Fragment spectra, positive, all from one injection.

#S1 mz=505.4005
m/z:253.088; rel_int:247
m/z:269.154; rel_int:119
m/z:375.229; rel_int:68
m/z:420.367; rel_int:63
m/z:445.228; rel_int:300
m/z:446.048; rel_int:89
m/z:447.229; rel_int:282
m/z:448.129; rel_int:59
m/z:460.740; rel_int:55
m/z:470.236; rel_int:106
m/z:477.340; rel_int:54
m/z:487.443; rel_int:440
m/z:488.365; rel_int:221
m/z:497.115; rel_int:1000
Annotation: Best ion formula, uncertain: C30H53N2O4+. A better scan would help confirm this. Retention 26.7 min.

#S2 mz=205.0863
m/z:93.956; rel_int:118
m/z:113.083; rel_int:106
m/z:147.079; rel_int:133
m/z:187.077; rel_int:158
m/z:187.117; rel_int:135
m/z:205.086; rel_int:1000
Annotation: The ion is C12H13O3+. A better scan would help confirm this. Retention 26.1 min.

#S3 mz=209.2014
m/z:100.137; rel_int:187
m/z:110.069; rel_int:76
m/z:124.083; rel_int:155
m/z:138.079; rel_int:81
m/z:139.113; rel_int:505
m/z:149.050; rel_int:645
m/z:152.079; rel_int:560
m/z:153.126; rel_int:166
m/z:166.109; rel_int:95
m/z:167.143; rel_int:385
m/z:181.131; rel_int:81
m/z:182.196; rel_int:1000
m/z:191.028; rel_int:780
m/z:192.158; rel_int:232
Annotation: The ion is C13H25N2+. A better scan would help confirm this. Retention 25.7 min.

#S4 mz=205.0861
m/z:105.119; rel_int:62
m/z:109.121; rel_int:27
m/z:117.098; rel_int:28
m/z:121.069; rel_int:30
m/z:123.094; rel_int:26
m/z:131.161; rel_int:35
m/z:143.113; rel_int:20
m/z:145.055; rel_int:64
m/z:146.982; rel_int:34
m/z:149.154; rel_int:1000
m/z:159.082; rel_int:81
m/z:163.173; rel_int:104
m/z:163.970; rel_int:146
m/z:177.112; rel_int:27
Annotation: Best ion formula, uncertain: C12H13O3+. A better scan would help confirm this. Some main peaks are unassigned, so the spectrum may be mixed. Retention 25.8 min.

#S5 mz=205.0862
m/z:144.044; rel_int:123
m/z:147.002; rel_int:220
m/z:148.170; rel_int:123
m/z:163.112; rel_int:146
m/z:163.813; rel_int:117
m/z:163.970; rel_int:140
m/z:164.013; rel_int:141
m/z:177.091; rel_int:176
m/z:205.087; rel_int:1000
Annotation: Best ion formula, uncertain: C12H13O3+. A better scan would help confirm this. Retention 25.9 min.

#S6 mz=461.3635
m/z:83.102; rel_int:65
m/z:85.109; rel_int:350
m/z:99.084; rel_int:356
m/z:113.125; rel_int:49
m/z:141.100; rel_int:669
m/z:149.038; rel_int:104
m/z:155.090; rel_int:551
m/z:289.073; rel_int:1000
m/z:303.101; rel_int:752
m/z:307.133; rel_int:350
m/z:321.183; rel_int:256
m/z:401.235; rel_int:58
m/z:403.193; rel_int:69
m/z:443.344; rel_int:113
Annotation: Best ion formula, uncertain: C29H49O4+. A better scan would help confirm this. Some main peaks are unassigned, so the spectrum may be mixed. Retention 26.7 min.

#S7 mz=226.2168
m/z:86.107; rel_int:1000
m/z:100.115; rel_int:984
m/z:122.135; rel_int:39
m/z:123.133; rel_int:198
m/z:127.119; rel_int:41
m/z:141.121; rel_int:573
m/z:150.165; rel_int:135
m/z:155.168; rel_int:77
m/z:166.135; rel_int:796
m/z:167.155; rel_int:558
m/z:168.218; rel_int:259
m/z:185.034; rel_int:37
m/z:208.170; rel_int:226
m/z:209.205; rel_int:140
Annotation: Best ion formula, uncertain: C14H28NO+. A better scan would help confirm this. Some main peaks are unassigned, so the spectrum may be mixed. Retention 26.0 min.

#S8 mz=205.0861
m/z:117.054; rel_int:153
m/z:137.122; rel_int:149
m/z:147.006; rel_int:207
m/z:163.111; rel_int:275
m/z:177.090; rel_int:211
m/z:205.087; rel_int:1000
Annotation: Best ion formula, uncertain: C12H13O3+. A better scan would help confirm this. Retention 26.9 min.

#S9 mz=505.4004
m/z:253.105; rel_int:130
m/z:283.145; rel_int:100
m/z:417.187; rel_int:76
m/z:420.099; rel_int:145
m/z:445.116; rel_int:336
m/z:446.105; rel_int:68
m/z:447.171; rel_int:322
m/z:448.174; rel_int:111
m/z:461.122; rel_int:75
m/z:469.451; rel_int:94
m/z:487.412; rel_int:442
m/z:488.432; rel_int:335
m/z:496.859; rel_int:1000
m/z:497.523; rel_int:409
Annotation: Best ion formula, uncertain: C30H53N2O4+. A better scan would help confirm this. Some main peaks are unassigned, so the spectrum may be mixed. Retention 25.7 min.

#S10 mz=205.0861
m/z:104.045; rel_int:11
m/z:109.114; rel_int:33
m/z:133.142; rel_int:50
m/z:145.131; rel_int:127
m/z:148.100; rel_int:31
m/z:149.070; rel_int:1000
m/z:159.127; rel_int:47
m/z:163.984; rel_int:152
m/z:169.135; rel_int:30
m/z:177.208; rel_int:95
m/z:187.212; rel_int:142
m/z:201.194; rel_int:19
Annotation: Best ion formula, uncertain: C12H13O3+. A better scan would help confirm this. Some main peaks are unassigned, so the spectrum may be mixed. Retention 26.9 min.

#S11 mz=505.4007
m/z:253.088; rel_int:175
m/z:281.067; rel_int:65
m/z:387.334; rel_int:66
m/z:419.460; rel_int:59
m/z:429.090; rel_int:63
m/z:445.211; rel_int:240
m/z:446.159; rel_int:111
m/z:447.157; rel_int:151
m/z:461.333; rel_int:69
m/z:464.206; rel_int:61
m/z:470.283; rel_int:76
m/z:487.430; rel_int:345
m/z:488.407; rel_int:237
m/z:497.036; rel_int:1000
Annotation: Best ion formula, uncertain: C30H53N2O4+. A better scan would help confirm this. Some main peaks are unassigned, so the spectrum may be mixed. Retention 25.9 min.

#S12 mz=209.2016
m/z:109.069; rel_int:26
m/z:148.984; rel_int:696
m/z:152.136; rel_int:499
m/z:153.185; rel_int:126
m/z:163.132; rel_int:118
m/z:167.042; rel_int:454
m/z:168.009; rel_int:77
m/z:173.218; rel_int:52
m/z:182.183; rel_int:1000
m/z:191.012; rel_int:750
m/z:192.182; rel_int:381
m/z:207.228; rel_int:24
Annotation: The ion is C13H25N2+. A better scan would help confirm this. Retention 26.1 min.

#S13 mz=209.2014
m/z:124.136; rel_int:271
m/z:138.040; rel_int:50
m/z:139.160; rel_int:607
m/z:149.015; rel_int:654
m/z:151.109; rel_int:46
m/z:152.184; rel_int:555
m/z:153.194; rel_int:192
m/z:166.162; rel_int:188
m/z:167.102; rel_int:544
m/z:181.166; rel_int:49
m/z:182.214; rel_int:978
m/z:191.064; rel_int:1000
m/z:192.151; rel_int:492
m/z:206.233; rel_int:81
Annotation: The ion is C13H25N2+. A better scan would help confirm this. Retention 26.3 min.

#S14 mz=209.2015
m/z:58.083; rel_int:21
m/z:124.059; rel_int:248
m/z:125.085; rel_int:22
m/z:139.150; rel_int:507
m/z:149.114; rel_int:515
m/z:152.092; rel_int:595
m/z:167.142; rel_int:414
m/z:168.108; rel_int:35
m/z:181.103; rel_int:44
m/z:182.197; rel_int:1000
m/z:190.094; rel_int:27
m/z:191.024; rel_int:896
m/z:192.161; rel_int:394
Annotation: Best ion formula, uncertain: C13H25N2+. A better scan would help confirm this. Retention 26.7 min.

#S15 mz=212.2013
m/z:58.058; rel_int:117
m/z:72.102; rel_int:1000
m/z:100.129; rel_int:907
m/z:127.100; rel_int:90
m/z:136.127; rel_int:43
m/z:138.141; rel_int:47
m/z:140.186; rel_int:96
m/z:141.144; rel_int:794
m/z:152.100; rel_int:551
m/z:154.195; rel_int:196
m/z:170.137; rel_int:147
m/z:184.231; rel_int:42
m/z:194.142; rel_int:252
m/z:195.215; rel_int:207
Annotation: Best ion formula, uncertain: C13H26NO+. Some main peaks are unassigned, so the spectrum may be mixed. Retention 26.2 min.

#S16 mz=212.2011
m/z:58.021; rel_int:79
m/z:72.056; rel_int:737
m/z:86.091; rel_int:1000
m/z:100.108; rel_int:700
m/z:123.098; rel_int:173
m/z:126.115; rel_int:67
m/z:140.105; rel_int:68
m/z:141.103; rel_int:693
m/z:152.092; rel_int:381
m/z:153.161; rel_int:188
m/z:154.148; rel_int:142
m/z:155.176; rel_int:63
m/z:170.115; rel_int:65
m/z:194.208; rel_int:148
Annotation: Best ion formula, uncertain: C13H26NO+. A better scan would help confirm this. Some main peaks are unassigned, so the spectrum may be mixed. Retention 26.3 min.

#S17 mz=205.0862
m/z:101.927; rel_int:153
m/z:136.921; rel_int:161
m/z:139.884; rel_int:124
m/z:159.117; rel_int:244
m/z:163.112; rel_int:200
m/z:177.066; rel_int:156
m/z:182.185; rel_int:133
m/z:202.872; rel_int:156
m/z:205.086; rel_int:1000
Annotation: The ion is C12H13O3+. A better scan would help confirm this. Retention 26.7 min.

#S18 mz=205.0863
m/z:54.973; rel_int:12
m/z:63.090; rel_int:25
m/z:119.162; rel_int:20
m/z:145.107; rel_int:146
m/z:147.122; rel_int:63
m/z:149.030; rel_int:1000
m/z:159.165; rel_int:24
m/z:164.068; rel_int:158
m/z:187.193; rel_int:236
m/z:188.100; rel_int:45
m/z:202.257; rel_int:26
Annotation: Best ion formula, uncertain: C12H13O3+. A better scan would help confirm this. Some main peaks are unassigned, so the spectrum may be mixed. Retention 26.1 min.

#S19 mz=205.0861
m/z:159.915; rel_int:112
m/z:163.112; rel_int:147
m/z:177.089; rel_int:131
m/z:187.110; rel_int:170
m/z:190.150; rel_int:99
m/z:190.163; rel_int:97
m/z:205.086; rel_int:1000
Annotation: Best ion formula, uncertain: C12H13O3+. A better scan would help confirm this. Retention 26.5 min.

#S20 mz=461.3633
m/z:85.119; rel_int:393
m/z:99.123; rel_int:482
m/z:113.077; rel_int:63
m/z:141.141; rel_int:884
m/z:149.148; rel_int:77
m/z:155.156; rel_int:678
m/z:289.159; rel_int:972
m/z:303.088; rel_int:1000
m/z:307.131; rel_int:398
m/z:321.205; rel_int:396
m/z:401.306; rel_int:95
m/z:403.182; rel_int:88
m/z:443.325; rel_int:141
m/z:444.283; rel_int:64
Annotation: Best ion formula, uncertain: C29H49O4+. A better scan would help confirm this. Some main peaks are unassigned, so the spectrum may be mixed. Retention 26.0 min.

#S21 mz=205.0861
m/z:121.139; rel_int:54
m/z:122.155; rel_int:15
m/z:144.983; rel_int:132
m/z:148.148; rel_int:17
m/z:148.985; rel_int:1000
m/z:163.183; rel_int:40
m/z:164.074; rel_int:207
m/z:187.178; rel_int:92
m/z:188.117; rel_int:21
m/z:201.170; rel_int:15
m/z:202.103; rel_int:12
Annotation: Best ion formula, uncertain: C12H13O3+. A better scan would help confirm this. Some main peaks are unassigned, so the spectrum may be mixed. Retention 26.5 min.

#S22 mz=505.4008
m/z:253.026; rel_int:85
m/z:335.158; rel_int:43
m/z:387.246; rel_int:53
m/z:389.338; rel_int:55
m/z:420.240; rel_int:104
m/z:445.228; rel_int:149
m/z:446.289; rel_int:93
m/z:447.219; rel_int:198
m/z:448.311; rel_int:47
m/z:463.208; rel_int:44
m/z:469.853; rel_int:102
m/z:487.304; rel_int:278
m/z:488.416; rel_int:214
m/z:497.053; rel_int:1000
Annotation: Best ion formula, uncertain: C30H53N2O4+. A better scan would help confirm this. Some main peaks are unassigned, so the spectrum may be mixed. Retention 26.3 min.

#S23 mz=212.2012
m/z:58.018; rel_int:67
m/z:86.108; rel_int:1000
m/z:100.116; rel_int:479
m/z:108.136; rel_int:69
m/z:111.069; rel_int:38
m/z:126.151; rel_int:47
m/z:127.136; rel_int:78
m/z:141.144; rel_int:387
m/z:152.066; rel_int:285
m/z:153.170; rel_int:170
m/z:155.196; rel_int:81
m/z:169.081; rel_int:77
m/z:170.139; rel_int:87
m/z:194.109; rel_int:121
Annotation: Best ion formula, uncertain: C13H26NO+. Retention 26.9 min.

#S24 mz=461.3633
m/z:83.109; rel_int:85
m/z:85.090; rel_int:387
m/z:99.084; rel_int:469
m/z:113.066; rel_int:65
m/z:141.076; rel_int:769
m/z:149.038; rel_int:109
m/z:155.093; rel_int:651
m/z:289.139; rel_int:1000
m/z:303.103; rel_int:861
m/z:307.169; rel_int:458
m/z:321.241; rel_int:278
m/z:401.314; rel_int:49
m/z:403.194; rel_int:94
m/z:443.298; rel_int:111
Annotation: Best ion formula, uncertain: C29H49O4+. A better scan would help confirm this. Some main peaks are unassigned, so the spectrum may be mixed. Retention 26.5 min.

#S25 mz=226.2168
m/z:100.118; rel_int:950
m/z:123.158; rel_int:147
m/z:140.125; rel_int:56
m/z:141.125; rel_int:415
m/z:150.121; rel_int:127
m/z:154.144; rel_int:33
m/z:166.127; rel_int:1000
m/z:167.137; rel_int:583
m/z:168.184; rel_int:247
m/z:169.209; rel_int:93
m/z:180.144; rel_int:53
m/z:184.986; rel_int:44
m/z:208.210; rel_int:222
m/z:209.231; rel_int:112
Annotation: Best ion formula, uncertain: C14H28NO+. A better scan would help confirm this. Some main peaks are unassigned, so the spectrum may be mixed. Retention 26.6 min.

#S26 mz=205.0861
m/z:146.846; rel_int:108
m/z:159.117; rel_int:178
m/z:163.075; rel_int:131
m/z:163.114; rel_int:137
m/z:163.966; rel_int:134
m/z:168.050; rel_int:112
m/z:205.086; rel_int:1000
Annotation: Best ion formula, uncertain: C12H13O3+. A better scan would help confirm this. Retention 25.7 min.

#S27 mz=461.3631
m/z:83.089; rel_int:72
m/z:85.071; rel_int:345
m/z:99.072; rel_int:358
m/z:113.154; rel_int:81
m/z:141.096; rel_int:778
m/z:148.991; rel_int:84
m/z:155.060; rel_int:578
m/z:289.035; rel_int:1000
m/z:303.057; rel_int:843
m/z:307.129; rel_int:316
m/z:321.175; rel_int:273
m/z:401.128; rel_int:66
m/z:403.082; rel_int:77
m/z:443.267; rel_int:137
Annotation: The ion is C29H49O4+. A better scan would help confirm this. Some main peaks are unassigned, so the spectrum may be mixed. Retention 25.6 min.

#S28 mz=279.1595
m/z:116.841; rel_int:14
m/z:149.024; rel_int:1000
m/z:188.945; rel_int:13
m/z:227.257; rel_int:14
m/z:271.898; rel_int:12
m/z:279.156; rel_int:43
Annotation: Ion C16H23O4+, likely [M+H]+ of C16H22O4; structure open. Estimated probability 0.84. Retention 26.2 min.
Structure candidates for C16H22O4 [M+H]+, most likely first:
0.26 Diisobutyl phthalate, CC(C)COC(=O)c1ccccc1C(=O)OCC(C)C
0.06 Octyl hydrogen phthalate, CCCCCCCCOC(=O)c1ccccc1C(=O)O
0.06 Dibutyl phthalate, CCCCOC(=O)c1ccccc1C(=O)OCCCC
0.62 something else
Fragment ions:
149.024 C8H5O3+ (C8H18O lost)
279.156 C16H23O4+ (precursor)

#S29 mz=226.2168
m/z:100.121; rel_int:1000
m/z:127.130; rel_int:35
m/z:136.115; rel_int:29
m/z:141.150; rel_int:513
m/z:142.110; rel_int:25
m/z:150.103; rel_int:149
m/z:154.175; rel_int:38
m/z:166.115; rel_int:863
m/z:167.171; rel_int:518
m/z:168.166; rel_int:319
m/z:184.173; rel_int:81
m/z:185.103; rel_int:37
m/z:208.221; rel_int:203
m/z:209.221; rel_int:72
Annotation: Best ion formula, uncertain: C14H28NO+. A better scan would help confirm this. Some main peaks are unassigned, so the spectrum may be mixed. Retention 25.6 min.

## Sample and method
Mass spectrometer: LTQ Velos ETD
Method: LC-MS/MS lipidomics, positive mode
Run type: blank
Data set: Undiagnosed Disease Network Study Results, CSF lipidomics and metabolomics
